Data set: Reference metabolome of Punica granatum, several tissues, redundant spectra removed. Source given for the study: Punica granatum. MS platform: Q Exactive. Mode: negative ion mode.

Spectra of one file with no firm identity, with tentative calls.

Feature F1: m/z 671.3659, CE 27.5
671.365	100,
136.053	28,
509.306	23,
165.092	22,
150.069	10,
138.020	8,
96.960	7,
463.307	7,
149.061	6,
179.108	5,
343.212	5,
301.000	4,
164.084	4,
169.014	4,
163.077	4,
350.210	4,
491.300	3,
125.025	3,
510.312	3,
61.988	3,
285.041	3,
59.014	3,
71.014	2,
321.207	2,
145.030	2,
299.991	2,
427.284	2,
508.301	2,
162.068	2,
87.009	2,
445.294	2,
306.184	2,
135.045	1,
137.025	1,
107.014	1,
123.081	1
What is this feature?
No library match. No confident formula. Fragments with one fitting formula: 165.092 C10H13O2-, 138.020 C6H4NO3-, 125.025 C6H5O3-, 87.009 C3H3O3-, 71.014 C3H3O2-, 59.014 C2H3O2-.

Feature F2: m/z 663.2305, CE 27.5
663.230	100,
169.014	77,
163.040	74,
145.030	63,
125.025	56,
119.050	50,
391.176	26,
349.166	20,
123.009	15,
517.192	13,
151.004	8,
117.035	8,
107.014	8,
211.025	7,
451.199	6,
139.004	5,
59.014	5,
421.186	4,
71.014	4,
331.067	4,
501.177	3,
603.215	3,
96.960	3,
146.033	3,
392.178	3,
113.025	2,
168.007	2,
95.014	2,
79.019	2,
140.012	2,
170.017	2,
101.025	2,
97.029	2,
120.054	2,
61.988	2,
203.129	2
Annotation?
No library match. Tentative formulas, best first: C32H39O15- 0.87. Top candidate: [M-H]- of C32H40O15. Assuming C32H39O15-: fragments: 517.192 C23H33O13-, 501.177 C26H29O10-, 451.199 C23H31O9-, 391.176 C21H27O7-, 349.166 C19H25O6-, 331.067 C13H15O10-, 211.025 C9H7O6-, 169.014 C7H5O5-, 163.040 C9H7O3-, 145.030 C9H5O2-, 125.025 C6H5O3-, 119.050 C8H7O-, 117.035 C8H5O-, 71.014 C3H3O2-, 59.014 C2H3O2-.

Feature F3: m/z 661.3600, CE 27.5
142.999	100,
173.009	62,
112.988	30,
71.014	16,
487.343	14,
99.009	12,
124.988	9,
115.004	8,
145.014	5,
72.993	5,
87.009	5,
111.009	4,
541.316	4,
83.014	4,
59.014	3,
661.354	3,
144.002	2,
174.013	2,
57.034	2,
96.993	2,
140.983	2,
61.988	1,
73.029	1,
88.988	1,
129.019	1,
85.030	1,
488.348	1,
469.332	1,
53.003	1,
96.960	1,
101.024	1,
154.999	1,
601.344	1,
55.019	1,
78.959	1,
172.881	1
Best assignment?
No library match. Tentative formulas, best first: C36H53O11- 0.88. Assuming C36H53O11-: fragment formulas: 487.343 C30H47O5-, 173.009 C6H5O6-, 145.014 C5H5O5-, 142.999 C5H3O5-, 115.004 C4H3O4-, 112.988 C4HO4-, 111.009 C5H3O3-, 99.009 C4H3O3-, 87.009 C3H3O3-, 72.993 C2HO3-, 71.014 C3H3O2-.

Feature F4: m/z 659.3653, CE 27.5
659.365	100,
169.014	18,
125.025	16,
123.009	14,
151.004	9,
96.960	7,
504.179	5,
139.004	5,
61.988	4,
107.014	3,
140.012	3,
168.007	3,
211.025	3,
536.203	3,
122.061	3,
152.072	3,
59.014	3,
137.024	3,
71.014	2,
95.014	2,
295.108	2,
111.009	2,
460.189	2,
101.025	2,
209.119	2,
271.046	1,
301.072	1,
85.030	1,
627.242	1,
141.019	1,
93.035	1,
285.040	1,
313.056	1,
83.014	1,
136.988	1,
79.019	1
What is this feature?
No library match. No confident formula. Fragments with one fitting formula: 152.072 C8H10NO2-, 125.025 C6H5O3-, 122.061 C7H8NO-, 111.009 C5H3O3-, 101.025 C4H5O3-, 95.014 C5H3O2-, 93.035 C6H5O-, 85.030 C4H5O2-, 83.014 C4H3O2-, 79.019 C5H3O-, 71.014 C3H3O2-, 59.014 C2H3O2-.

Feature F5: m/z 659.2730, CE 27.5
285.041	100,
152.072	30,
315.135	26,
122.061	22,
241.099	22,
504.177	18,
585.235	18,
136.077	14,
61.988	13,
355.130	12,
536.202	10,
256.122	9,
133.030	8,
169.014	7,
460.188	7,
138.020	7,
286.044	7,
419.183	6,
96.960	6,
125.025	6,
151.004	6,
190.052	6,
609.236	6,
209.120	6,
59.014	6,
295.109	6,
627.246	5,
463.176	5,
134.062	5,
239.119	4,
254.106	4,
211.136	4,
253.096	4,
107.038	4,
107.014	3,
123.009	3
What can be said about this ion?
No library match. Tentative formulas, best first: C35H39N4O9- 0.30. Fragments with one fitting formula: 152.072 C8H10NO2-, 136.077 C8H10NO-, 125.025 C6H5O3-, 122.061 C7H8NO-, 59.014 C2H3O2-.

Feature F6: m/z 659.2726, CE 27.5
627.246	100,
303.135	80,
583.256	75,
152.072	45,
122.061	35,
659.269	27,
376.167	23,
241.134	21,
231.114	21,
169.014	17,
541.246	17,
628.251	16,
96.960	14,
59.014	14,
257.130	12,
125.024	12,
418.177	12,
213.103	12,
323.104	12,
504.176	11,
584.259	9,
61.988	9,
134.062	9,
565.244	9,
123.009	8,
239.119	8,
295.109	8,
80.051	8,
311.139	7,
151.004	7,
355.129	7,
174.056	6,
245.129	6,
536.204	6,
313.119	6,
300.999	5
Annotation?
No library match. No confident formula. Losses from the precursor: CH4O to 627.246. Fragments with one fitting formula: 152.072 C8H10NO2-, 125.024 C6H5O3-, 122.061 C7H8NO-, 80.051 C5H6N-, 59.014 C2H3O2-.

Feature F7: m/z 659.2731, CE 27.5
583.257	100 = C33H35N4O6-,
152.072	85 = C8H10NO2-,
122.061	75 = C7H8NO-,
461.196	60 = C26H27N3O5-•,
299.991	42,
627.246	29 = C34H35N4O8-,
252.127	28 = C16H16N2O-•,
251.119	25 = C16H15N2O-,
539.267	19,
300.998	18,
169.015	18 = C7H5O5-,
584.262	16,
492.215	15 = C27H30N3O6-,
125.025	12 = C6H5O3-,
417.206	12 = C25H27N3O3-•,
123.009	12,
460.188	12 = C26H26N3O5-,
504.179	11 = C27H26N3O7-,
615.283	10 = C34H39N4O7-,
253.134	9,
61.988	9,
295.109	9 = C17H15N2O3-,
416.200	9,
374.190	8,
151.004	7,
107.038	7,
536.206	7,
59.014	7 = C2H3O2-,
223.124	7 = C15H15N2-,
249.104	7 = C16H13N2O-,
505.182	6,
96.960	6,
136.077	5 = C8H10NO-,
462.200	5,
296.116	5,
565.245	5 = C32H37O9-
Identity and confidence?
Tentative composition C35H39N4O9-. Class: Tetrapyrroles and derivatives.

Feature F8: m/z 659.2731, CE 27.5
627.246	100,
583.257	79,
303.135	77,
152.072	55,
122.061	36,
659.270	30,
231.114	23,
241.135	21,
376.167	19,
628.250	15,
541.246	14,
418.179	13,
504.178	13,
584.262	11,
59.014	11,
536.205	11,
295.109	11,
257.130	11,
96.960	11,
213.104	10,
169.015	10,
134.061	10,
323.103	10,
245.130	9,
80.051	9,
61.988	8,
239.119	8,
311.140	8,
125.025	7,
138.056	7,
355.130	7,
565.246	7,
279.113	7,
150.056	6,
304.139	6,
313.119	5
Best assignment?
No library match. Tentative formulas, best first: C35H39N4O9- 0.14. Losses from the precursor: CH4O to 627.246. Fragments with one fitting formula: 152.072 C8H10NO2-, 138.056 C7H8NO2-, 125.025 C6H5O3-, 122.061 C7H8NO-, 80.051 C5H6N-, 59.014 C2H3O2-.
